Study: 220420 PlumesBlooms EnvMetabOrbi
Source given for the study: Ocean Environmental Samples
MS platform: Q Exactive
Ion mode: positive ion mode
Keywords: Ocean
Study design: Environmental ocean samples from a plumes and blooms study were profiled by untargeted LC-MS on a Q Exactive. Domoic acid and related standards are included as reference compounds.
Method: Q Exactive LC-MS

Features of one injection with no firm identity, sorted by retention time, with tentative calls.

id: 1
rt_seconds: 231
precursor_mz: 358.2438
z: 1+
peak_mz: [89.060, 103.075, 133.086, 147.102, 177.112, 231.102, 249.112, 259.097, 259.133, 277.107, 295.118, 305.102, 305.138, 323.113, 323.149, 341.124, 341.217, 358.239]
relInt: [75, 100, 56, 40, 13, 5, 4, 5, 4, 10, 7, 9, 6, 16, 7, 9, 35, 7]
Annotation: Tentatively COCCOCCOCCOCCOCCOCCOCCO or a related isomer (C15H32O8, [M+NH4]+). Likely class: Organooxygen compounds. Confidence 0.51.
Chance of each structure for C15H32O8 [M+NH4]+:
  COCCOCCOCCOCCOCCOCCOCCO 0.40
  none of these 0.60
Peak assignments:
  m/z 341.217 C15H33O8+
  m/z 177.112 C8H17O4+
  m/z 147.102 C7H15O3+
  m/z 133.086 C6H13O3+
  m/z 103.075 C5H11O2+
  m/z 89.060 C4H9O2+

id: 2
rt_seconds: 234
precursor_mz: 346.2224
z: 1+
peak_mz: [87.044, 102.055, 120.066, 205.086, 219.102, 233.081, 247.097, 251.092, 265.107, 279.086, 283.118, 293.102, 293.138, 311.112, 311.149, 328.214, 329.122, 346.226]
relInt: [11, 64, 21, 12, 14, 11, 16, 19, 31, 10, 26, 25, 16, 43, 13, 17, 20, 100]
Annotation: By mass alone: 120.066 C4H10NO3+, 102.055 C4H8NO2+, 87.044 C4H7O2+. No confident formula. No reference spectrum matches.

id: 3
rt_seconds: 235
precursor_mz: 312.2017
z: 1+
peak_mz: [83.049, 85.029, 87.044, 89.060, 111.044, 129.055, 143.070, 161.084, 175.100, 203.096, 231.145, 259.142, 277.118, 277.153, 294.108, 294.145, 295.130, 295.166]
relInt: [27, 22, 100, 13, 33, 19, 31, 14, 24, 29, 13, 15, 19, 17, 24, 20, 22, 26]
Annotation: Likely formula C13H26O7 ([M+NH4]+, ion C13H30NO7+). This scan alone may not settle the call. Confidence 0.85.
Peak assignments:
  m/z 161.084 C10H11NO+•
  m/z 143.070 C7H11O3+
  m/z 129.055 C6H9O3+
  m/z 111.044 C6H7O2+
  m/z 89.060 C4H9O2+
  m/z 87.044 C4H7O2+
  m/z 85.029 C4H5O2+
  m/z 83.049 C5H7O+
